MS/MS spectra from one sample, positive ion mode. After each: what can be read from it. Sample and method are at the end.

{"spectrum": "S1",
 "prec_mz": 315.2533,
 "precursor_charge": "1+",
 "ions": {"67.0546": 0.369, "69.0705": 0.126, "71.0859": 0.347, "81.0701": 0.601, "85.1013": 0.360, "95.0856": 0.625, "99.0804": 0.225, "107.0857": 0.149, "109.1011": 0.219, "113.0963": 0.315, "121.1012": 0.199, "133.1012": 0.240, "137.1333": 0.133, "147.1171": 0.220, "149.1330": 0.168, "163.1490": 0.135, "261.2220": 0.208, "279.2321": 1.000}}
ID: C18H35O4+; most likely C18H34O4 as [M+H]+. No structure assigned. Class: Fatty Acyls. Estimated probability 0.93. RT 622 s.
Peak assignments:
- 67.0546 = C5H7+
- 69.0705 = C5H9+
- 71.0859 = C5H11+
- 81.0701 = C6H9+
- 85.1013 = C6H13+
- 95.0856 = C7H11+
- 99.0804 = C6H11O+
- 107.0857 = C8H11+
- 109.1011 = C8H13+
- 113.0963 = C7H13O+
- 121.1012 = C9H13+
- 133.1012 = C10H13+
- 137.1333 = C10H17+
- 147.1171 = C11H15+
- 149.1330 = C11H17+
- 163.1490 = C12H19+
- 261.2220 = C18H29O+
- 279.2321 = C18H31O2+

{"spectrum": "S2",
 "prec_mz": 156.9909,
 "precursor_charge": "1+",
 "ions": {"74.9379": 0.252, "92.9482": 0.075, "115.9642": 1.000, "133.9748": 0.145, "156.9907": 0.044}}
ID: Likely inorganic or metal-containing ion. Estimated probability 0.80. RT 623 s.

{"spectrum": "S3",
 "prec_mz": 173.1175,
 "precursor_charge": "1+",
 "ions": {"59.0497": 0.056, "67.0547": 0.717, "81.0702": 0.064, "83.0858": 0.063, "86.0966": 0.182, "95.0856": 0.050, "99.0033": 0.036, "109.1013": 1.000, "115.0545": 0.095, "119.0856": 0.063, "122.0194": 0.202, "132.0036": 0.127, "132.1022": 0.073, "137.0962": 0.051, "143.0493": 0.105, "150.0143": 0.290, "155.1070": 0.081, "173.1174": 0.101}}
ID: Losses from the precursor: CH2O2 + H2O to 109.1013. By mass alone: 155.1070 C9H15O2+, 132.1022 C6H14NO2+, 109.1013 C8H13+, 83.0858 C6H11+, 81.0702 C6H9+, 67.0547 C5H7+, 59.0497 C3H7O+. RT 626 s.

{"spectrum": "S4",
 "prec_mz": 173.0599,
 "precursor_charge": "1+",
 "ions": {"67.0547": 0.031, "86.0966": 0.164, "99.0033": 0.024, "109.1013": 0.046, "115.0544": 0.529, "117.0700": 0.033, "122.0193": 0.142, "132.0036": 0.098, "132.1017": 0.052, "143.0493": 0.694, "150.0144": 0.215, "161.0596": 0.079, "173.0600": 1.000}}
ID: Losses from the precursor: CH2O to 143.0493. By mass alone: 115.0544 C9H7+. RT 628 s.

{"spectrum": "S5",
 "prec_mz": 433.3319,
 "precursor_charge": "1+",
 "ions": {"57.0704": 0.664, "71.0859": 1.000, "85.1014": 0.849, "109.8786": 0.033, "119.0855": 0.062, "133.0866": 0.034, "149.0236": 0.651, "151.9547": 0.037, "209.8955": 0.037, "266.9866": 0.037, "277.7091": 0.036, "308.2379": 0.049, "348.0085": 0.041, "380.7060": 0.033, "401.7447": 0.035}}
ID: C27H45O4+; most likely C27H44O4 as [M+H]+. No structure assigned. Class: Benzene and substituted derivatives. Estimated probability 0.91. RT 631 s.
Peak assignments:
- 57.0704 = C4H9+
- 71.0859 = C5H11+
- 85.1014 = C6H13+
- 119.0855 = C9H11+
- 149.0236 = C8H5O3+
Possible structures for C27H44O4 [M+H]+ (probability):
- CC(C)CCCCCCCOC(=O)c1ccccc1C(=O)OCCCCCCC(C)C, p=0.14
- 2-O-decyl 1-O-nonyl benzene-1,2-dicarboxylate, CCCCCCCCCCOC(=O)c1ccccc1C(=O)OCCCCCCCCC, p=0.09
- not listed, p=0.77

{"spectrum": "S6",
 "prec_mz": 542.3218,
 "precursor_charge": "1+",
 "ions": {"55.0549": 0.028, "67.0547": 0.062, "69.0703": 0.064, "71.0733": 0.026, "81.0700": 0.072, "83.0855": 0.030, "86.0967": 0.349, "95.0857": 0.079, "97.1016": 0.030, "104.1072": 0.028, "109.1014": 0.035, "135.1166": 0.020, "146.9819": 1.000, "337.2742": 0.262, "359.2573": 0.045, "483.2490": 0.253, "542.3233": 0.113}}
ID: Likely the lipid LPC 18:2 (C26H50NO7P, [M+Na]+). Estimated probability 0.84. RT 642 s.
Peak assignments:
- 67.0547 = C5H7+
- 69.0703 = C5H9+
- 81.0700 = C6H9+
- 86.0967 = C5H12N+
- 95.0857 = C7H11+
- 146.9819 = C2H5NaO4P+
- 337.2742 = C21H37O3+
- 483.2490 = C23H41NaO7P+
- 542.3233 = C26H50NNaO7P+ (precursor)

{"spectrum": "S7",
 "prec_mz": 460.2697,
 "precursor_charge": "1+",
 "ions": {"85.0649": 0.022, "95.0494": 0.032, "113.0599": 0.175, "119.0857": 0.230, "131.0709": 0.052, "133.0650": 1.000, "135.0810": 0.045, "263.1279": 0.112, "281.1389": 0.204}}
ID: Ion formula probably C26H38NO6+. Estimated probability 0.84. RT 643 s.
Peak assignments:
- 113.0599 = C6H9O2+
- 119.0857 = C9H11+
- 131.0709 = C6H11O3+
- 133.0650 = C9H9O+
- 135.0810 = C9H11O+
- 263.1279 = C15H19O4+
- 281.1389 = C15H21O5+

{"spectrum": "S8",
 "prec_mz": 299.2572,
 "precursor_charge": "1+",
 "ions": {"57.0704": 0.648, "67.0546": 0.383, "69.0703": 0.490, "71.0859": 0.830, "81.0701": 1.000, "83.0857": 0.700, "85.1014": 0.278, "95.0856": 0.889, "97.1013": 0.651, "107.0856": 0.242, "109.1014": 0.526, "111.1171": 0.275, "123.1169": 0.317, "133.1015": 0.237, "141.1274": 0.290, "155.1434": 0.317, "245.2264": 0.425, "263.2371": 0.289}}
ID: C18H35O3+; most likely C18H34O3 as [M+H]+. No structure assigned. Class: Fatty Acyls. Estimated probability 0.84. RT 646 s.
Peak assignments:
- 57.0704 = C4H9+
- 67.0546 = C5H7+
- 69.0703 = C5H9+
- 71.0859 = C5H11+
- 81.0701 = C6H9+
- 83.0857 = C6H11+
- 85.1014 = C6H13+
- 95.0856 = C7H11+
- 97.1013 = C7H13+
- 107.0856 = C8H11+
- 109.1014 = C8H13+
- 111.1171 = C8H15+
- 123.1169 = C9H15+
- 133.1015 = C10H13+
- 141.1274 = C9H17O+
- 155.1434 = C10H19O+
- 245.2264 = C18H29+
- 263.2371 = C18H31O+
Possible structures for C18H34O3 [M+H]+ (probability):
- 9-Oxooctadecanoic acid, CCCCCCCCCC(=O)CCCCCCCC(=O)O, p=0.46
- 10-Oxooctadecanoic acid, CCCCCCCCC(=O)CCCCCCCCC(=O)O, p=0.05
- FA 18:1+1O, CCCCCCCCC1OC1CCCCCCCC(=O)O, p=0.04
- not listed, p=0.45

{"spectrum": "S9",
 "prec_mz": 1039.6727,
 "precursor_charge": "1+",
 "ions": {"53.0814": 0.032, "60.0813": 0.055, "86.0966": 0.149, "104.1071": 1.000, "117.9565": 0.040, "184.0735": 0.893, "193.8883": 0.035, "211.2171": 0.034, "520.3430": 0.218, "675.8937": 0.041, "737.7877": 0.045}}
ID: Ion formula probably C52H101N2O14P2+. Estimated probability 0.80. RT 647 s.
Peak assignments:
- 60.0813 = C3H10N+
- 86.0966 = C5H12N+
- 104.1071 = C5H14NO+
- 184.0735 = C5H15NO4P+

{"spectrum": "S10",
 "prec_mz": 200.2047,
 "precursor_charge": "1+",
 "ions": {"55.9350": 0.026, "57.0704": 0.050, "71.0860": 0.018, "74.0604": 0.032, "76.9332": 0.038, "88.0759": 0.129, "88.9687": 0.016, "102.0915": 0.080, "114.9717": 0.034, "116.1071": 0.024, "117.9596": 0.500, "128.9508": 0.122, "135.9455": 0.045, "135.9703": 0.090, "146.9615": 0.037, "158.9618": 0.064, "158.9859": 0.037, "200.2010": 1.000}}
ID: Unknown. RT 647 s.

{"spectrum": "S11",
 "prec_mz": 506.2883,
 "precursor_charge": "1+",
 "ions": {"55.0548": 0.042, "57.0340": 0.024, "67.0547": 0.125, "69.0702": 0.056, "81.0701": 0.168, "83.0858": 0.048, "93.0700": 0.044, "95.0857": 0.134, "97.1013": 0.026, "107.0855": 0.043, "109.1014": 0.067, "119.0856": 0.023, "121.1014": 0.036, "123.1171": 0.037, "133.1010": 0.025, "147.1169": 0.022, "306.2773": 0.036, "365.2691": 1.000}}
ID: Ion formula probably C24H45NO8P+. Class: Glycerophospholipids. Estimated probability 0.90. RT 655 s.
Peak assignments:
- 55.0548 = C4H7+
- 67.0547 = C5H7+
- 69.0702 = C5H9+
- 81.0701 = C6H9+
- 83.0858 = C6H11+
- 93.0700 = C7H9+
- 95.0857 = C7H11+
- 107.0855 = C8H11+
- 109.1014 = C8H13+
- 365.2691 = C22H37O4+

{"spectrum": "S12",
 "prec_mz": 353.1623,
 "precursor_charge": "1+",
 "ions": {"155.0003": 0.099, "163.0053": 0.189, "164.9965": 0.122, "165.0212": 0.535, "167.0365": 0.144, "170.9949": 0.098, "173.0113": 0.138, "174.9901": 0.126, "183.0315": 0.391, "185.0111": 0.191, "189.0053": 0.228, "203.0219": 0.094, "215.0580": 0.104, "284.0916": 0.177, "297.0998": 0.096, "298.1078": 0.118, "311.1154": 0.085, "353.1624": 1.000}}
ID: Likely metal adduct ion. Estimated probability 0.63. RT 657 s.

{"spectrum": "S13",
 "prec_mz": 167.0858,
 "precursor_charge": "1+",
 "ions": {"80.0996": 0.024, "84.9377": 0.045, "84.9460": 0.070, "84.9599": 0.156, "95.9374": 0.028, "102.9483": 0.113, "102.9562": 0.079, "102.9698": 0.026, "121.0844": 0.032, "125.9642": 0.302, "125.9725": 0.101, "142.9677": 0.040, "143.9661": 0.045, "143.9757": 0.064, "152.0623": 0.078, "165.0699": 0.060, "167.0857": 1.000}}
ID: Ion formula probably C13H11+. May be an in-source fragment. RT 660 s.

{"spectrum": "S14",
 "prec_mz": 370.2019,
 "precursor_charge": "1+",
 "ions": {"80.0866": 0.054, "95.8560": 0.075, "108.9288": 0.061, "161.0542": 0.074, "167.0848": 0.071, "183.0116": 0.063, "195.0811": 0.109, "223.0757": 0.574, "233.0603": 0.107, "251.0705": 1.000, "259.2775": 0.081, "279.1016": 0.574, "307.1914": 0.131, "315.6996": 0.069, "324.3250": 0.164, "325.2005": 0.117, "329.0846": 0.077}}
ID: Ion formula probably C22H28NO4+. Some main peaks are unassigned, so the spectrum may be mixed. RT 660 s.

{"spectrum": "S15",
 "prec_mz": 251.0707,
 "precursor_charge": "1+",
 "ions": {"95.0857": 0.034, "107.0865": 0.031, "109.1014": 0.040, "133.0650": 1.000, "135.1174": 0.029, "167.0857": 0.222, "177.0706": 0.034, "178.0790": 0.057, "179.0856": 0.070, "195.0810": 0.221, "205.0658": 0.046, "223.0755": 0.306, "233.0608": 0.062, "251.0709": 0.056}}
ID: Ion formula C16H11O3+; adduct and structure open. RT 661 s.

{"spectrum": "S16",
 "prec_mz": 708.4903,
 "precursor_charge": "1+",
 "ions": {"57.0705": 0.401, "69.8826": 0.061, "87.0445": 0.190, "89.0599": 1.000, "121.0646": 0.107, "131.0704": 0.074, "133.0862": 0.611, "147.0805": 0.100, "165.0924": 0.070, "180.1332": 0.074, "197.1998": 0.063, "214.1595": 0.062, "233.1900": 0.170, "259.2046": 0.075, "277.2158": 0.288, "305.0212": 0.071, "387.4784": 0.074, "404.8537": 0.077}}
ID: [M+NH4]+ of C36H66O12, probably Octoxynol-11, CC(C)(C)CC(C)(C)c1ccc(OCCOCCOCCOCCOCCOCCOCCOCCOCCOCCOCCO)cc1. Estimated probability 0.74. RT 664 s.
Peak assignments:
- 57.0705 = C4H9+ (*C(C)(C)C)
- 87.0445 = C4H7O2+
- 89.0599 = C4H9O2+ (*CCOCCO)
- 121.0646 = C8H9O+
- 131.0704 = C6H11O3+
- 133.0862 = C6H13O3+ (*CCOCCOCCO)
- 147.0805 = C10H11O+
- 214.1595 = C15H20N+
- 233.1900 = C16H25O+ (*CCOc1ccc(C(C)(C)CC(C)(C)C)cc1)
- 277.2158 = C18H29O2+ (*CCOCCOc1ccc(C(C)(C)CC(C)(C)C)cc1)
Possible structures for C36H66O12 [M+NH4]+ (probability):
- Octoxynol-11, CC(C)(C)CC(C)(C)c1ccc(OCCOCCOCCOCCOCCOCCOCCOCCOCCOCCOCCO)cc1, p=0.74
- CCCCCCCCc1ccc(OCCOCCOCCOCCOCCOCCOCCOCCOCCOCCOCCO)cc1, p=0.03
- not listed, p=0.23

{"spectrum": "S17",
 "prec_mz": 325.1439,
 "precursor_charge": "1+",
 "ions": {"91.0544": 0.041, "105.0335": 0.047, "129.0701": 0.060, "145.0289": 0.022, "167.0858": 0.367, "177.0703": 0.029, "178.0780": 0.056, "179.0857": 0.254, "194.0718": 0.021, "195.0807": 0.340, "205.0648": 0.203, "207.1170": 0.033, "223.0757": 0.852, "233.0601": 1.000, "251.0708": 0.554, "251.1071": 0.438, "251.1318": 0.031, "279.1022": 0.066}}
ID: C20H21O4+; most likely C20H20O4 as [M+H]+. No structure assigned. Estimated probability 0.97. RT 665 s.
Peak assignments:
- 91.0544 = C7H7+
- 105.0335 = C7H5O+
- 129.0701 = C10H9+
- 167.0858 = C13H11+
- 179.0857 = C14H11+
- 195.0807 = C14H11O+
- 205.0648 = C15H9O+
- 223.0757 = C15H11O2+
- 251.0708 = C16H11O3+
- 251.1071 = C17H15O2+
- 279.1022 = C18H15O3+
Possible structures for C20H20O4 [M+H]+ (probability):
- diethyl (E)-2,3-diphenylbut-2-enedioate, CCOC(=O)C(=C(C(=O)OCC)c1ccccc1)c1ccccc1, p=0.34
- not listed, p=0.66

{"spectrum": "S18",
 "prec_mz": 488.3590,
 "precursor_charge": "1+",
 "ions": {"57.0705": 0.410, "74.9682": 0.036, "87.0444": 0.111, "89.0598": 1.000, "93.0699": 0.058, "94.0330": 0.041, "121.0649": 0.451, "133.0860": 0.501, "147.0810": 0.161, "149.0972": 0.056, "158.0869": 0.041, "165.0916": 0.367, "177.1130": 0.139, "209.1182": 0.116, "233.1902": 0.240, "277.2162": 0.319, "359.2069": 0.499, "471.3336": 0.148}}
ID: [M+NH4]+ of C26H46O7, probably CC(C)(C)CC(C)(C)c1ccc(OCCOCCOCCOCCOCCOCCO)cc1. Class: Benzene and substituted derivatives. Estimated probability 0.78. RT 668 s.
Peak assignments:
- 57.0705 = C4H9+ (*C(C)(C)C)
- 87.0444 = C4H7O2+
- 93.0699 = C7H9+
- 121.0649 = C8H9O+
- 147.0810 = C10H11O+
- 149.0972 = C10H13O+
- 165.0916 = C10H13O2+
- 209.1182 = C12H17O3+
- 233.1902 = C16H25O+ (*CCOc1ccc(C(C)(C)CC(C)(C)C)cc1)
- 359.2069 = C18H31O7+ (*c1ccc(OCCOCCOCCOCCOCCOCCO)cc1)
- 471.3336 = C26H47O7+
Possible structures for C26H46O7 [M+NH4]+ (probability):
- CC(C)(C)CC(C)(C)c1ccc(OCCOCCOCCOCCOCCOCCO)cc1, p=0.78
- not listed, p=0.22

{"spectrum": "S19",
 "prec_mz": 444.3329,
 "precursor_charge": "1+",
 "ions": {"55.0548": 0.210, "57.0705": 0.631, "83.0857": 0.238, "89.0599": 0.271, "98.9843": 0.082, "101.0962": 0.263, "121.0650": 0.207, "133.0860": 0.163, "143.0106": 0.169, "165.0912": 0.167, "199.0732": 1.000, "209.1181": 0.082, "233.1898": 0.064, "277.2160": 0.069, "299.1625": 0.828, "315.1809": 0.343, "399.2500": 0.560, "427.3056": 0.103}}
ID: Ion formula C24H46NO6+; adduct and structure open. Class: Benzene and substituted derivatives. Estimated probability 1.00. RT 668 s.
Peak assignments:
- 55.0548 = C4H7+
- 57.0705 = C4H9+
- 83.0857 = C6H11+
- 101.0962 = C6H13O+
- 121.0650 = C8H9O+
- 165.0912 = C10H13O2+
- 209.1181 = C12H17O3+
- 233.1898 = C16H25O+
- 315.1809 = C16H27O6+
- 427.3056 = C24H43O6+

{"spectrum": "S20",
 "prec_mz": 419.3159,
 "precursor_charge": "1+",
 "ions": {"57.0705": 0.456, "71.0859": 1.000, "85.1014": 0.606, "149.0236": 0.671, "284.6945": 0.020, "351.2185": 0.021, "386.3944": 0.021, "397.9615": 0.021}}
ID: Tentative formulas, best first: C26H43O4+ (61% of fragment height). If right, neutral C26H42O4, [M+H]+. Under C26H43O4+: main product ions: 149.0236 C8H5O3+, 85.1014 C6H13+, 71.0859 C5H11+, 57.0705 C4H9+. RT 670 s.

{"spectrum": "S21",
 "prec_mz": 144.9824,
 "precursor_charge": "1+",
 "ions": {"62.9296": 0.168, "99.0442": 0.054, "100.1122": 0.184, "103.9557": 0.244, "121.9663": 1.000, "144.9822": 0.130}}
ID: Likely inorganic or metal-containing ion. Estimated probability 0.80. RT 671 s.

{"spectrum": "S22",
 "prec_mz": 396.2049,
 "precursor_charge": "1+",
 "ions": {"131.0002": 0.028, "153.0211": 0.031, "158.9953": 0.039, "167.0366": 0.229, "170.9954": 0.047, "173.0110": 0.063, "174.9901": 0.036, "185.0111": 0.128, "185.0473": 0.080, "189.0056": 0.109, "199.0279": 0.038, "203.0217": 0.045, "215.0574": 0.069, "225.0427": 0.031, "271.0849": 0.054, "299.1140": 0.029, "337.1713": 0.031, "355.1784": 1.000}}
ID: Likely metal adduct ion. Estimated probability 0.59. RT 673 s.

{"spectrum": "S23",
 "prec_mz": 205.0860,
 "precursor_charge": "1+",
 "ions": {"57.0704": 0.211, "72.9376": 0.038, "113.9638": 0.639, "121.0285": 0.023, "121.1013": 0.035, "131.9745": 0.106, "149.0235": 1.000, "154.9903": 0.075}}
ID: [M+H-H2O]+ of C12H14O4, probably Monobutyl phthalate, CCCCOC(=O)c1ccccc1C(=O)O. Class: Benzene and substituted derivatives. Estimated probability 0.74. RT 677 s.
Peak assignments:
- 57.0704 = C4H9+ (*CCCC)
- 149.0235 = C8H5O3+ (*C(=O)c1ccccc1C(=O)O)
Possible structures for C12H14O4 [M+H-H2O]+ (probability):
- Monobutyl phthalate, CCCCOC(=O)c1ccccc1C(=O)O, p=0.74
- not listed, p=0.26

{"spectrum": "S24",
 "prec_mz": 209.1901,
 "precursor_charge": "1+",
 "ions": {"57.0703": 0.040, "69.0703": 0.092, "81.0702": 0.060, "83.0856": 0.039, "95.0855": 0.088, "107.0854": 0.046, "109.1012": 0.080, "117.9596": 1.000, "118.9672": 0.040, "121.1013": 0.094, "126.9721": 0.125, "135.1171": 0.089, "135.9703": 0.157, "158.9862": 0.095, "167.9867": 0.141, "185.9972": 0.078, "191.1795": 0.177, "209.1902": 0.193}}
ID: Ion formula probably C14H25O+. Some main peaks are unassigned, so the spectrum may be mixed. RT 679 s.

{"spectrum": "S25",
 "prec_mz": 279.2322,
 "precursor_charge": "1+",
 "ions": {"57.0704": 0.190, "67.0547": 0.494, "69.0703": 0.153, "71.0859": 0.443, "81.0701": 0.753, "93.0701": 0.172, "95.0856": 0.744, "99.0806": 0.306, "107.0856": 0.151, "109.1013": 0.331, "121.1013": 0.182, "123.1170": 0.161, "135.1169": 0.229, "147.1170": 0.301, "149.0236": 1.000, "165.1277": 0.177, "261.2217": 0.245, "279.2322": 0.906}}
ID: Ion formula C18H31O2+; adduct and structure open. Class: Fatty Acyls. Estimated probability 1.00. RT 680 s.
Peak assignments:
- 57.0704 = C4H9+
- 67.0547 = C5H7+
- 69.0703 = C5H9+
- 71.0859 = C5H11+
- 81.0701 = C6H9+
- 93.0701 = C7H9+
- 95.0856 = C7H11+
- 99.0806 = C6H11O+
- 107.0856 = C8H11+
- 109.1013 = C8H13+
- 121.1013 = C9H13+
- 123.1170 = C9H15+
- 135.1169 = C10H15+
- 147.1170 = C11H15+
- 165.1277 = C11H17O+
- 261.2217 = C18H29O+
- 279.2322 = C18H31O2+ (precursor)

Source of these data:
Acquired on: Q Exactive
Sample metadata: extract: methanol-water 1:1; method: reverse phase C18, positive ESI, Q Exactive; material: Burger
Data set: Burger ingredients common human diet
